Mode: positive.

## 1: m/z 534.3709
**top (> 50 %)** 282.2793 [C18H36NO+]
**high (20–50 %)** 363.1715 [C20H28O4P+] 307.1066 299.3045 281.2956 264.2691 [C18H34N+]
**mid (5–20 %)** 459.5088 419.2319 [C24H36O4P+] 381.8043 365.1633 364.1784 309.1028 308.1099 283.2816 252.0493 251.0495 191.1406 165.1770
Call: Best ion formula, uncertain: C31H53NO4P+. This scan alone may not settle the call. Estimated probability 0.74. Elutes at 10.4 min.

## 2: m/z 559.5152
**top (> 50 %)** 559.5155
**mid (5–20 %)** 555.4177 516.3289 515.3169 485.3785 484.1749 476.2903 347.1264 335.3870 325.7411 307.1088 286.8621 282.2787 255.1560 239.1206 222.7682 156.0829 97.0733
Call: Best ion formula, uncertain: C34H68N2NaO2+. Another ion of the same compound would help confirm this. Elutes at 10.4 min.

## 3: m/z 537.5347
**top (> 50 %)** 282.2800 [C18H36NO+]
**high (20–50 %)** 283.2821 264.2684 [C18H34N+]
**mid (5–20 %)** 299.3047 [C18H39N2O+] 281.2951 [C18H37N2+] 265.2725
**low (≤ 5 %)** 497.2790 310.3105 300.3097 284.2872
Call: Best ion formula, uncertain: C34H69N2O2+. Estimated probability 0.63. Elutes at 10.4 min.
Ranked candidates for C34H68N2O2 [M+H]+: N-[2-(hexadecanoylamino)ethyl]hexadecanamide, CCCCCCCCCCCCCCCC(=O)NCCNC(=O)CCCCCCCCCCCCCCC: 0.33; N-(2-aminoethyl)-N-hexadecanoylhexadecanamide, CCCCCCCCCCCCCCCC(=O)N(CCN)C(=O)CCCCCCCCCCCCCCC: 0.04; none of these: 0.63

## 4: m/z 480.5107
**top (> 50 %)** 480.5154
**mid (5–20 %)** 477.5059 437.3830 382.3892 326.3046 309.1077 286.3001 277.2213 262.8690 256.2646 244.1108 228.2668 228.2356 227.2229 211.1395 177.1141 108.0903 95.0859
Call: Best ion formula, uncertain: C32H66NO+. This scan alone may not settle the call. Elutes at 10.4 min.

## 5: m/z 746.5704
**top (> 50 %)** 605.5471 [C39H73O4+] 603.5287
**high (20–50 %)** 606.5466 [C38H72NO4+] 604.5377 308.2923 [C20H38NO+] 184.0729 [C5H15NO4P+]
**mid (5–20 %)** 617.5743 608.5722 575.3587 483.3312 451.2750 263.2344 185.0760 163.0937 146.9426 99.0793 [C6H11O+] 95.0859 [C7H11+] 81.0715
Call: Best ion formula, uncertain: C41H81NO8P+. Class: Glycerophospholipids. Estimated probability 0.84. Elutes at 10.5 min.

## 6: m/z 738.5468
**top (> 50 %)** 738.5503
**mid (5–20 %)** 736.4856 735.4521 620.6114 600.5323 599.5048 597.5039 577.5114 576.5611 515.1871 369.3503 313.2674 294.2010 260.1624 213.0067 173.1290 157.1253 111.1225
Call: Ion formula C40H77NNaO9+; adduct and structure open. Another ion of the same compound would help confirm this. Elutes at 10.6 min.

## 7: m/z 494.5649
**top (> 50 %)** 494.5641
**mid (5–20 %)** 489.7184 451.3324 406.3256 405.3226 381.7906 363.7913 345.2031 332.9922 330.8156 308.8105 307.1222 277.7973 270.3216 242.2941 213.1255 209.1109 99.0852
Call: Best ion formula, uncertain: C34H72N+. This scan alone may not settle the call. Elutes at 10.7 min.

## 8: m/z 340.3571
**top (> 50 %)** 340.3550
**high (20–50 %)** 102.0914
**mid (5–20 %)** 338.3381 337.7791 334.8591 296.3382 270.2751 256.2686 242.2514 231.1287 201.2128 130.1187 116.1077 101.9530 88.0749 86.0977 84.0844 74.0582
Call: [M+H]+ of C22H45NO; a weak lead is amylamine-C17:0, CCCCCCCCCCCCCCCCC(=O)NCCCCC or something close to it. Elutes at 10.7 min.

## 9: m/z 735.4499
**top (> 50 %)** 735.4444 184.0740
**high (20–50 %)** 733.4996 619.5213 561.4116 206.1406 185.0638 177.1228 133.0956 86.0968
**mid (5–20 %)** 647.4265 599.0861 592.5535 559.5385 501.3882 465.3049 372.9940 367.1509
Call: By mass alone: 86.0968 C5H12N+. No confident formula. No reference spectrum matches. Elutes at 10.7 min.

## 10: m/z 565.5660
**top (> 50 %)** 310.3109 [C20H40NO+] 282.2785 [C18H36NO+]
**high (20–50 %)** 311.3140 299.3087 283.2845 281.2953 [C18H37N2+]
**mid (5–20 %)** 565.5616 [C36H73N2O2+ precursor] 562.4956 562.3273 328.3412 327.3394 [C20H43N2O+] 309.3311 299.3573 266.2803 264.2794 256.2712 248.7886 244.7666
Call: [M+H]+ of C36H72N2O2; a weak lead is N-[2-(hexadecanoylamino)ethyl]octadecanamide, CCCCCCCCCCCCCCCCCC(=O)NCCNC(=O)CCCCCCCCCCCCCCC or something close to it. This scan alone may not settle the call. Estimated probability 0.69. Elutes at 10.8 min.
Ranked candidates for C36H72N2O2 [M+H]+: N-[2-(hexadecanoylamino)ethyl]octadecanamide, CCCCCCCCCCCCCCCCCC(=O)NCCNC(=O)CCCCCCCCCCCCCCC: 0.69; none of these: 0.31

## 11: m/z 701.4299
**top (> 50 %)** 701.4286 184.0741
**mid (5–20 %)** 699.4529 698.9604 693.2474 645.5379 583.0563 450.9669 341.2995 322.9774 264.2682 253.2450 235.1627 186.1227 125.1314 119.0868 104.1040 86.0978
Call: By mass alone: 125.1314 C9H17+, 119.0868 C9H11+, 86.0978 C5H12N+. No confident formula. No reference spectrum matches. Elutes at 10.8 min.

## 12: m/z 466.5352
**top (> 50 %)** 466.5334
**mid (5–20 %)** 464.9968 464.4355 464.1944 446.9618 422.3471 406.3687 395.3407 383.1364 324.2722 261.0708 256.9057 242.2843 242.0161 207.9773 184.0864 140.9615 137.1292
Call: Ion formula C32H68N+; adduct and structure open. Elutes at 10.9 min.

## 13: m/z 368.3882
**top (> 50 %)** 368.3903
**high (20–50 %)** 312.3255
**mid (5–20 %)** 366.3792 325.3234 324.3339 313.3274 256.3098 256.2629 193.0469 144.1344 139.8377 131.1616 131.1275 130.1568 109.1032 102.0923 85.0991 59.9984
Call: Best ion formula, uncertain: C24H50NO+. Elutes at 11.0 min.

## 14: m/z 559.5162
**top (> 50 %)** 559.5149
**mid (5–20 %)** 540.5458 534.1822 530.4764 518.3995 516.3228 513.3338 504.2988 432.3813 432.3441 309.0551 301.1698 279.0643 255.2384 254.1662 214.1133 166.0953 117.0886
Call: Best ion formula, uncertain: C34H68N2NaO2+. Another ion of the same compound would help confirm this. Elutes at 11.0 min.

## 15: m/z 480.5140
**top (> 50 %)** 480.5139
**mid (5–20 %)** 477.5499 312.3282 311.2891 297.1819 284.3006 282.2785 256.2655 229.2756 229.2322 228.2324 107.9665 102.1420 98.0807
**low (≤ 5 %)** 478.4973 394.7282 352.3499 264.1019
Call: Best ion formula, uncertain: C32H66NO+. Elutes at 11.2 min.

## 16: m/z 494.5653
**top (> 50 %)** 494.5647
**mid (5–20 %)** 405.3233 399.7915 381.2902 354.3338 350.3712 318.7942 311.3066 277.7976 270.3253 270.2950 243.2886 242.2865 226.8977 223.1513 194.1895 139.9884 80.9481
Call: Best ion formula, uncertain: C34H72N+. Elutes at 11.2 min.

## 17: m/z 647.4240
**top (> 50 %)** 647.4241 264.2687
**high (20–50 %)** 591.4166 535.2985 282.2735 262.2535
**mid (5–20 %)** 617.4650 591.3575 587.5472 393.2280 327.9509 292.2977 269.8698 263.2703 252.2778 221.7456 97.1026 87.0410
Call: Losses from the precursor: C4H8 to 591.3575. By mass alone: 97.1026 C7H13+. No confident formula. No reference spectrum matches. Elutes at 11.3 min.

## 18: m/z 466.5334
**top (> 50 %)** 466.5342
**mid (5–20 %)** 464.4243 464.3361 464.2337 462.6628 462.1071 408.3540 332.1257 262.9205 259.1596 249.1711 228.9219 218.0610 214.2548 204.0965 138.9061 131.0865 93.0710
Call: Ion formula C32H68N+; adduct and structure open. This scan alone may not settle the call. Elutes at 11.4 min.

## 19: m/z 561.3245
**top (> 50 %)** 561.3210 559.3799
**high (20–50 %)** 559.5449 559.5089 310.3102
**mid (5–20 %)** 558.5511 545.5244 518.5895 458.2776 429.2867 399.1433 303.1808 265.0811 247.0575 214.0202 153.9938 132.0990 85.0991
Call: No confident formula. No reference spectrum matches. Elutes at 11.4 min.

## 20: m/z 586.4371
**top (> 50 %)** 474.3126 [C30H40N3O2+]
**high (20–50 %)** 530.3777 [C34H48N3O2+] 476.3127 475.3179 418.2483 [C26H32N3O2+] 362.1892 [C22H24N3O2+] 342.2186 [C20H28N3O2+]
**mid (5–20 %)** 531.3788 529.4066 [C37H53O2+] 506.9279 421.0654 419.2568 373.0137 306.1230 [C18H16N3O2+] 295.2695 236.2402 167.0654 161.1375
Call: Best ion formula, uncertain: C38H56N3O2+. This scan alone may not settle the call. Estimated probability 0.88. Elutes at 11.7 min.

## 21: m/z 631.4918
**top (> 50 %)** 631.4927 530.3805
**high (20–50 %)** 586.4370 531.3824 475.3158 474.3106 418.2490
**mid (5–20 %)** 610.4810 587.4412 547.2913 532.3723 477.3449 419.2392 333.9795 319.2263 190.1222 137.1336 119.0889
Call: Losses from the precursor: C2H7N to 586.4370. By mass alone: 137.1336 C10H17+. No confident formula. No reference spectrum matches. Elutes at 11.7 min.

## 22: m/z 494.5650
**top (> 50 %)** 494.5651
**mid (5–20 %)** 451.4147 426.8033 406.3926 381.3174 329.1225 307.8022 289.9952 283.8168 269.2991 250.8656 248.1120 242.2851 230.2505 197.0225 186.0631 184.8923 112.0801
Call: Best ion formula, uncertain: C34H72N+. Elutes at 11.7 min.

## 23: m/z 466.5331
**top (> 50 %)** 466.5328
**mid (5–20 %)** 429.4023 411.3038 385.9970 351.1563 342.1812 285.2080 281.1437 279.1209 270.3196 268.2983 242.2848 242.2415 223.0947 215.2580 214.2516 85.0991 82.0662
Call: Best ion formula, uncertain: C32H68N+. This scan alone may not settle the call. Elutes at 11.9 min.

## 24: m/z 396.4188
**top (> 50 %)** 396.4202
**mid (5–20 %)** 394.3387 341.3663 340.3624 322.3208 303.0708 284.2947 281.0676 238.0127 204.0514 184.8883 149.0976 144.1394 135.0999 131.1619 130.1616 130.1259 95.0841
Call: Best ion formula, uncertain: C26H54NO+. This scan alone may not settle the call. Elutes at 12.1 min.

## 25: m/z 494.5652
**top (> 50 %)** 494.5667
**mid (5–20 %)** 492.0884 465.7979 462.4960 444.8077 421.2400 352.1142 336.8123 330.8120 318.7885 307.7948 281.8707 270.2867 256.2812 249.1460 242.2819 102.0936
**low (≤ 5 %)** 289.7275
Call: Best ion formula, uncertain: C34H72N+. Elutes at 12.3 min.

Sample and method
Source given for the study: Homo sapiens
Acquired on: maXis
Preparation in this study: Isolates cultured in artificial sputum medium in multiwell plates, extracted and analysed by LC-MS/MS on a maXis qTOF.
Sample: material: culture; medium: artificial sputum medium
Data set: CF Strains ASM Media
